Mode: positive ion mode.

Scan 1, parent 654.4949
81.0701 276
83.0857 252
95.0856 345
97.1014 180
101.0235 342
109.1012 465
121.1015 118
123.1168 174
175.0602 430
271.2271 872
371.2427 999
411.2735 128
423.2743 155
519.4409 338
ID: Best ion formula, uncertain: C37H68NO8+. Elutes at 6.5 min.
Assigned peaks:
519.4409: C33H59O4+
423.2743: C24H39O6+
411.2735: C23H39O6+
371.2427: C20H35O6+
271.2271: C16H31O3+
175.0602: C7H11O5+
123.1168: C9H15+
121.1015: C9H13+
109.1012: C8H13+
101.0235: C4H5O3+
97.1014: C7H13+
95.0856: C7H11+
83.0857: C6H11+
81.0701: C6H9+

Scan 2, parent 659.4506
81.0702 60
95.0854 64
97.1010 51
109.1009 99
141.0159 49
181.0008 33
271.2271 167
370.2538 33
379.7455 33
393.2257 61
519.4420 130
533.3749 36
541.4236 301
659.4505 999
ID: Best ion formula, uncertain: C37H64NaO8+. Confidence 0.68. Elutes at 6.5 min.
Assigned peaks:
659.4505: C37H64NaO8+ (precursor)
519.4420: C33H59O4+
271.2271: C16H31O3+
141.0159: C4H6NaO4+
109.1009: C8H13+
97.1010: C7H13+
95.0854: C7H11+
81.0702: C6H9+

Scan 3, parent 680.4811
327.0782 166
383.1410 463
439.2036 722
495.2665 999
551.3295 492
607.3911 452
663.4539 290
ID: Likely Tris(2,4-di-tert-butylphenyl)phosphate, CC(C)(C)c1ccc(OP(=O)(Oc2ccc(C(C)(C)C)cc2C(C)(C)C)Oc2ccc(C(C)(C)C)cc2C(C)(C)C)c(C(C)(C)C)c1 (C42H63O4P, [M+NH4]+). Likely class: Organic phosphoric acids and derivatives. Confidence 0.84. Elutes at 7.6 min.
Assigned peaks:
663.4539: C42H64O4P+ (NH3 lost)
607.3911: C38H56O4P+ (C4H11N lost)
551.3295: C34H48O4P+
495.2665: C30H40O4P+
439.2036: C26H32O4P+
383.1410: C22H24O4P+
327.0782: C18H16O4P+
Ranked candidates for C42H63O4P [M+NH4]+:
84% Tris(2,4-di-tert-butylphenyl)phosphate, CC(C)(C)c1ccc(OP(=O)(Oc2ccc(C(C)(C)C)cc2C(C)(C)C)Oc2ccc(C(C)(C)C)cc2C(C)(C)C)c(C(C)(C)C)c1
16% other

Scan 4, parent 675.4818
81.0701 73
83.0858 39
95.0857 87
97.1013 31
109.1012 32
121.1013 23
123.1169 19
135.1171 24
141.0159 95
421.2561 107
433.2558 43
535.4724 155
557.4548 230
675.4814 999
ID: Best ion formula, uncertain: C38H68NaO8+. Elutes at 7.1 min.
Assigned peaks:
675.4814: C38H68NaO8+ (precursor)
433.2558: C23H38NaO6+
421.2561: C22H38NaO6+
141.0159: C4H6NaO4+
135.1171: C10H15+
123.1169: C9H15+
121.1013: C9H13+
109.1012: C8H13+
97.1013: C7H13+
95.0857: C7H11+
83.0858: C6H11+
81.0701: C6H9+

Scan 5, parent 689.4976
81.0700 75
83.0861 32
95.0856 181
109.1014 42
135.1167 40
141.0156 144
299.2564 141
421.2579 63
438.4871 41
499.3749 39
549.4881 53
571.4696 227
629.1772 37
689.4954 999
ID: Best ion formula, uncertain: C39H70NaO8+. Confidence 0.51. Elutes at 7.5 min.
Assigned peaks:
689.4954: C39H70NaO8+ (precursor)
571.4696: C35H64NaO4+
499.3749: C30H52NaO4+
141.0156: C4H6NaO4+
135.1167: C10H15+
109.1014: C8H13+
95.0856: C7H11+
83.0861: C6H11+
81.0700: C6H9+

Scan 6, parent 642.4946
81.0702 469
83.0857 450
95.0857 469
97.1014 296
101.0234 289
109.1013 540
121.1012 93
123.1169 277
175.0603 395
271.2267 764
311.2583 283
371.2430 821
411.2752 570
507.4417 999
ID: Ion C36H68NO8+, likely [M+NH4]+ of C36H64O8; structure open. Likely class: Glycerolipids. Confidence 0.93. Elutes at 6.5 min.
Assigned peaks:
507.4417: C32H59O4+
411.2752: C23H39O6+
371.2430: C20H35O6+
311.2583: C19H35O3+
271.2267: C16H31O3+
175.0603: C7H11O5+
123.1169: C9H15+
121.1012: C9H13+
109.1013: C8H13+
101.0234: C4H5O3+
97.1014: C7H13+
95.0857: C7H11+
83.0857: C6H11+
81.0702: C6H9+

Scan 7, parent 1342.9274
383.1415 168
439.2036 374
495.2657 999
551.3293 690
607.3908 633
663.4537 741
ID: Best ion formula, uncertain: C84H130NO8P2+. Another ion of the same compound would help confirm this. Much of the strong signal is not assigned to this ion. Elutes at 7.6 min.

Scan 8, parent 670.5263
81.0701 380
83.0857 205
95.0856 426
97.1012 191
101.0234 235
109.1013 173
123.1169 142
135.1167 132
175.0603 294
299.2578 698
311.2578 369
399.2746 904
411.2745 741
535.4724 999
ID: Ion C38H72NO8+, likely [M+NH4]+ of C38H68O8; structure open. Likely class: Glycerolipids. Confidence 0.98. Elutes at 7.1 min.
Assigned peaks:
535.4724: C34H63O4+
411.2745: C23H39O6+
399.2746: C22H39O6+
311.2578: C19H35O3+
299.2578: C18H35O3+
175.0603: C7H11O5+
135.1167: C10H15+
123.1169: C9H15+
109.1013: C8H13+
101.0234: C4H5O3+
97.1012: C7H13+
95.0856: C7H11+
83.0857: C6H11+
81.0701: C6H9+

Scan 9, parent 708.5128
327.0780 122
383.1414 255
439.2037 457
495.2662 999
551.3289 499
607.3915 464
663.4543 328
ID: Precursor loses C2H7N to 663.4543. Candidate ion formulas, none certain: C44H71NO4P+ (score 0.11, explains 100%). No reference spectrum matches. Elutes at 7.6 min.

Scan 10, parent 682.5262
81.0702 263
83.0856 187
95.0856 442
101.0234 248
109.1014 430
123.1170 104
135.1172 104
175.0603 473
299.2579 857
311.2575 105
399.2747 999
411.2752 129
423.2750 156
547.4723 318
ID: Best ion formula, uncertain: C39H72NO8+. Elutes at 6.9 min.
Assigned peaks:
547.4723: C35H63O4+
423.2750: C24H39O6+
411.2752: C23H39O6+
399.2747: C22H39O6+
311.2575: C19H35O3+
299.2579: C18H35O3+
175.0603: C7H11O5+
135.1172: C10H15+
123.1170: C9H15+
109.1014: C8H13+
101.0234: C4H5O3+
95.0856: C7H11+
83.0856: C6H11+
81.0702: C6H9+

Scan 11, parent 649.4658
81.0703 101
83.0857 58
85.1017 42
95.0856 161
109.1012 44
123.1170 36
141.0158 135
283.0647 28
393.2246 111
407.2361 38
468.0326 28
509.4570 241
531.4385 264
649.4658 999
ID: Best ion formula, uncertain: C36H66NaO8+. Elutes at 7.0 min.
Assigned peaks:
649.4658: C36H66NaO8+ (precursor)
531.4385: C32H60NaO4+
509.4570: C32H61O4+
393.2246: C20H34NaO6+
141.0158: C4H6NaO4+
123.1170: C9H15+
109.1012: C8H13+
95.0856: C7H11+
85.1017: C6H13+
83.0857: C6H11+
81.0703: C6H9+

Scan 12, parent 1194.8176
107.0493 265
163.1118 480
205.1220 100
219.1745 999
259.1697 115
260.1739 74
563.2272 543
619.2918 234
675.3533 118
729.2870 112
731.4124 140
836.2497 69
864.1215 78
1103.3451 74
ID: Likely Antioxidant 1010, CC(C)(C)c1cc(CCC(=O)OCC(COC(=O)CCc2cc(C(C)(C)C)c(O)c(C(C)(C)C)c2)(COC(=O)CCc2cc(C(C)(C)C)c(O)c(C(C)(C)C)c2)COC(=O)CCc2cc(C(C)(C)C)c(O)c(C(C)(C)C)c2)cc(C(C)(C)C)c1O (C73H108O12, [M+NH4]+). Confidence 0.83. Elutes at 6.7 min.
Assigned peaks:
731.4124: C44H59O9+
675.3533: C40H51O9+
259.1697: C17H23O2+
219.1745: C15H23O+ (*Cc1cc(C(C)(C)C)c(O)c(C(C)(C)C)c1)
205.1220: C13H17O2+
163.1118: C11H15O+
107.0493: C7H7O+ hydroxybenzyl
Ranked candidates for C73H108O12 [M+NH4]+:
83% Antioxidant 1010, CC(C)(C)c1cc(CCC(=O)OCC(COC(=O)CCc2cc(C(C)(C)C)c(O)c(C(C)(C)C)c2)(COC(=O)CCc2cc(C(C)(C)C)c(O)c(C(C)(C)C)c2)COC(=O)CCc2cc(C(C)(C)C)c(O)c(C(C)(C)C)c2)cc(C(C)(C)C)c1O
17% other

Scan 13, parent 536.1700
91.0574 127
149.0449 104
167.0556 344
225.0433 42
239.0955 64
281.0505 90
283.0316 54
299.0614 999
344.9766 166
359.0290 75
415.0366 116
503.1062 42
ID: Reads as siloxane background ion. Confidence 0.95. Elutes at 6.7 min.

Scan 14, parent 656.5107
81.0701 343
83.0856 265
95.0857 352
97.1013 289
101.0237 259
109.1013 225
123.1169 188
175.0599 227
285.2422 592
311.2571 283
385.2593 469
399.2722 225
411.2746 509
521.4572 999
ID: Ion C37H70NO8+, likely [M+NH4]+ of C37H66O8; structure open. Likely class: Glycerolipids. Confidence 0.99. Elutes at 6.8 min.
Assigned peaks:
521.4572: C33H61O4+
411.2746: C23H39O6+
385.2593: C21H37O6+
311.2571: C19H35O3+
285.2422: C17H33O3+
175.0599: C7H11O5+
123.1169: C9H15+
109.1013: C8H13+
101.0237: C4H5O3+
97.1013: C7H13+
95.0857: C7H11+
83.0856: C6H11+
81.0701: C6H9+

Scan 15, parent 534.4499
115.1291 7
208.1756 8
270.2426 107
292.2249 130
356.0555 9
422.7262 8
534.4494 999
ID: Ion C31H61NNaO4+, likely [M+Na]+ of C31H61NO4; structure open. Another ion of the same compound would help confirm this. Confidence 0.75. Elutes at 6.6 min.
Assigned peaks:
534.4494: C31H61NNaO4+ (precursor)
292.2249: C16H31NNaO2+
270.2426: C16H32NO2+

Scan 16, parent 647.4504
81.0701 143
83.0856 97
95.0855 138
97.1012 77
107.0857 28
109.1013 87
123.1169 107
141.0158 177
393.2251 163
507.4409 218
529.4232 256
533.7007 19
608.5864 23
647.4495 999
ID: Best ion formula, uncertain: C36H64NaO8+. Elutes at 6.6 min.
Assigned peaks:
647.4495: C36H64NaO8+ (precursor)
393.2251: C20H34NaO6+
141.0158: C4H6NaO4+
123.1169: C9H15+
109.1013: C8H13+
107.0857: C8H11+
97.1012: C7H13+
95.0855: C7H11+
83.0856: C6H11+
81.0701: C6H9+

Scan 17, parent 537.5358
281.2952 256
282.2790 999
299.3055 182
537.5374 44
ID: Likely N-[2-(hexadecanoylamino)ethyl]hexadecanamide, CCCCCCCCCCCCCCCC(=O)NCCNC(=O)CCCCCCCCCCCCCCC or a close isomer (C34H68N2O2, [M+H]+). Likely class: Fatty Acyls. Confidence 0.73. Elutes at 7.1 min.
Assigned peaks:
537.5374: C34H69N2O2+ (precursor)
299.3055: C18H39N2O+
282.2790: C18H36NO+
281.2952: C18H37N2+
Ranked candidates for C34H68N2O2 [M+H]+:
73% N-[2-(hexadecanoylamino)ethyl]hexadecanamide, CCCCCCCCCCCCCCCC(=O)NCCNC(=O)CCCCCCCCCCCCCCC
4% 2-hexyl-N-[2-(2-hexyldecanoylamino)ethyl]decanamide, CCCCCCCCC(CCCCCC)C(=O)NCCNC(=O)C(CCCCCC)CCCCCCCC
23% other

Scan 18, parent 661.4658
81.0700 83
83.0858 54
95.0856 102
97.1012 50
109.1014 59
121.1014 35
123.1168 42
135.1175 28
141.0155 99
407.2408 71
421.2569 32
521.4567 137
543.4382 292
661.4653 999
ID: Best ion formula, uncertain: C37H66NaO8+. Elutes at 6.8 min.
Assigned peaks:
661.4653: C37H66NaO8+ (precursor)
543.4382: C33H60NaO4+
407.2408: C21H36NaO6+
141.0155: C4H6NaO4+
135.1175: C10H15+
123.1168: C9H15+
121.1014: C9H13+
109.1014: C8H13+
97.1012: C7H13+
95.0856: C7H11+
83.0858: C6H11+
81.0700: C6H9+

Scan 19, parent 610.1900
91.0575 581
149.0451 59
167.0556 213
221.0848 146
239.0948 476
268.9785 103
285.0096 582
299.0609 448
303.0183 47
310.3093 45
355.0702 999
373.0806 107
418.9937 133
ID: Reads as siloxane background ion. Confidence 0.95. Elutes at 7.3 min.

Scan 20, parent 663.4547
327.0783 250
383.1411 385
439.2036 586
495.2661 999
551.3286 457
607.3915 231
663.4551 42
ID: Likely Tris(2,4-di-tert-butylphenyl)phosphate, CC(C)(C)c1ccc(OP(=O)(Oc2ccc(C(C)(C)C)cc2C(C)(C)C)Oc2ccc(C(C)(C)C)cc2C(C)(C)C)c(C(C)(C)C)c1 (C42H63O4P, [M+H]+). Likely class: Organic phosphoric acids and derivatives. Confidence 0.77. Elutes at 7.5 min.
Assigned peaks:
663.4551: C42H64O4P+ (precursor)
607.3915: C38H56O4P+ (C4H8 lost)
551.3286: C34H48O4P+
495.2661: C30H40O4P+
439.2036: C26H32O4P+
383.1411: C22H24O4P+
327.0783: C18H16O4P+
Ranked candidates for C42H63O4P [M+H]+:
77% Tris(2,4-di-tert-butylphenyl)phosphate, CC(C)(C)c1ccc(OP(=O)(Oc2ccc(C(C)(C)C)cc2C(C)(C)C)Oc2ccc(C(C)(C)C)cc2C(C)(C)C)c(C(C)(C)C)c1
4% tris(3,5-ditert-butylphenyl) phosphate, CC(C)(C)c1cc(OP(=O)(Oc2cc(C(C)(C)C)cc(C(C)(C)C)c2)Oc2cc(C(C)(C)C)cc(C(C)(C)C)c2)cc(C(C)(C)C)c1
19% other

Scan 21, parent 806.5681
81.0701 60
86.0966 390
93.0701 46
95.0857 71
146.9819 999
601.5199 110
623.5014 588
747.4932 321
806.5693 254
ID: Ion C44H82NNaO8P+, likely [M+Na]+ of C44H82NO8P; structure open. Likely class: Glycerophospholipids. Confidence 0.81. Elutes at 7.7 min.
Assigned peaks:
806.5693: C44H82NNaO8P+ (precursor)
747.4932: C41H73NaO8P+ (C3H9N lost)
601.5199: C39H69O4+
146.9819: C2H5NaO4P+
95.0857: C7H11+
93.0701: C7H9+
86.0966: C5H12N+
81.0701: C6H9+

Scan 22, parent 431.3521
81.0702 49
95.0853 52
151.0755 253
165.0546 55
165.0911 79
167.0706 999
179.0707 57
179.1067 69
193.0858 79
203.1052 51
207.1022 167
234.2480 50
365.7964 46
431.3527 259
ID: Best ion formula, uncertain: C28H47O3+. A better scan would help confirm this. Confidence 0.70. Elutes at 6.5 min.
Assigned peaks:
431.3527: C28H47O3+ (precursor)
207.1022: C12H15O3+
193.0858: C11H13O3+
179.1067: C11H15O2+
179.0707: C10H11O3+
167.0706: C9H11O3+
165.0911: C10H13O2+
165.0546: C9H9O3+
151.0755: C9H11O2+
95.0853: C7H11+
81.0702: C6H9+
Ranked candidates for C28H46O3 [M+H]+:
7% CC1=C(C)C2=C(CCC(C)(CCCC(C)CCCC(C)CCCC(C)C)O2)C(=O)C1=O
4% CC(=CCC1=C(O)C(C)=C(C)C(=O)C1=O)CCCC(C)CCCC(C)CCCC(C)C
3% Cc1c(O)cc2c(c1C)OC(C)(CCCC(C)CCCC(C)CCCC(C)C)CC2=O
86% other

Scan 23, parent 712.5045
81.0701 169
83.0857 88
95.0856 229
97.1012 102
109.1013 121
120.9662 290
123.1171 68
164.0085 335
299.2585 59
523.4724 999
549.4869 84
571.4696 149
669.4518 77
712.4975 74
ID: Low-mass fragments fit 123.1171 C9H15+, 109.1013 C8H13+, 97.1012 C7H13+, 95.0856 C7H11+, 83.0857 C6H11+, 81.0701 C6H9+. Formula: undetermined. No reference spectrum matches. Elutes at 7.7 min.

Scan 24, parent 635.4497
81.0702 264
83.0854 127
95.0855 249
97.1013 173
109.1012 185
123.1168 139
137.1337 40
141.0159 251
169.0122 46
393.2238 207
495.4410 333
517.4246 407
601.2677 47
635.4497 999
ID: Best ion formula, uncertain: C35H64NaO8+. Elutes at 6.7 min.
Assigned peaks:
635.4497: C35H64NaO8+ (precursor)
495.4410: C31H59O4+
393.2238: C20H34NaO6+
141.0159: C4H6NaO4+
123.1168: C9H15+
109.1012: C8H13+
97.1013: C7H13+
95.0855: C7H11+
83.0854: C6H11+
81.0702: C6H9+

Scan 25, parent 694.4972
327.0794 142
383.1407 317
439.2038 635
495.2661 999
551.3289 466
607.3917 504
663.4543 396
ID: Precursor loses CH5N to 663.4543. Candidate ion formulas, none certain: C43H69NO4P+ (score 0.14, explains 86%). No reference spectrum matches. Elutes at 7.5 min.

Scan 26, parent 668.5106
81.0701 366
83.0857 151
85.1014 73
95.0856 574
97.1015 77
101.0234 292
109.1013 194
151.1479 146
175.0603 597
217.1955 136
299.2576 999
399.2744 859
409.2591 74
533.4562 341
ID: Best ion formula, uncertain: C38H70NO8+. Elutes at 6.7 min.
Assigned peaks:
533.4562: C34H61O4+
409.2591: C23H37O6+
399.2744: C22H39O6+
299.2576: C18H35O3+
217.1955: C16H25+
175.0603: C7H11O5+
151.1479: C11H19+
109.1013: C8H13+
101.0234: C4H5O3+
97.1015: C7H13+
95.0856: C7H11+
85.1014: C6H13+
83.0857: C6H11+
81.0701: C6H9+

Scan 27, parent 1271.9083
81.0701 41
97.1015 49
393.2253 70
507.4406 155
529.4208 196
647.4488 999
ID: Composition C72H128NaO16+; not identified further. Another ion of the same compound would help confirm this. Much of the strong signal is not assigned to this ion. Elutes at 6.6 min.

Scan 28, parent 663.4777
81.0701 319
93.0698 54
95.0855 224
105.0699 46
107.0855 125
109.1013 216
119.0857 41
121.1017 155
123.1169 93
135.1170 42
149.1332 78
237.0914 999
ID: Candidate ion formulas, none certain: C46H63O3+ (score 0.53, explains 97%). The first would be C46H62O3 as [M+H]+. Assuming C46H63O3+: peaks explained: 237.0914 C16H13O2+, 149.1332 C11H17+, 135.1170 C10H15+, 123.1169 C9H15+, 121.1017 C9H13+, 119.0857 C9H11+, 109.1013 C8H13+, 107.0855 C8H11+, 105.0699 C8H9+, 95.0855 C7H11+, 93.0698 C7H9+, 81.0701 C6H9+. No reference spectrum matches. Elutes at 7.1 min.

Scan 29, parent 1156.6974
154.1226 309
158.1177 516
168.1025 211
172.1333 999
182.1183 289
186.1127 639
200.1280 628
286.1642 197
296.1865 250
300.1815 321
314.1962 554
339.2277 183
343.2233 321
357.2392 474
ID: Tentatively CC(C)CC1OC(=O)C(C(C)C)NC(=O)C(C(C)C)OC(=O)C(C)NC(=O)C(C(C)C)OC(=O)C(C(C)C)NC(=O)C(C(C)C)OC(=O)C(C)NC(=O)C(CC(C)C)OC(=O)C(C(C)C)NC(=O)C(C(C)C)OC(=O)C(C)NC1=O or a related isomer (C56H94N6O18, [M+NH4]+). Likely class: Peptidomimetics. Confidence 0.52. Elutes at 6.4 min.
Assigned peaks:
339.2277: C18H31N2O4+
314.1962: C16H28NO5+
286.1642: C14H24NO5+
200.1280: C10H18NO3+
186.1127: C9H16NO3+
182.1183: C10H16NO2+
172.1333: C9H18NO2+
168.1025: C9H14NO2+
158.1177: C8H16NO2+
154.1226: C9H16NO+

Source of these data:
Species: Bacillus cereus
MS platform: Q Exactive
Study design: Bacillus cereus AH187 wild type and mutant strains were grown on solid LB medium for 48 h. The design compares mutants with the wild type by untargeted mass spectrometry.
Preparation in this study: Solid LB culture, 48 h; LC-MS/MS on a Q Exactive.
Strain: AH187
Medium: LB agar
Time: 48 h
Study: Baccereus
Keywords: Bacillus cereus mutants
Accession: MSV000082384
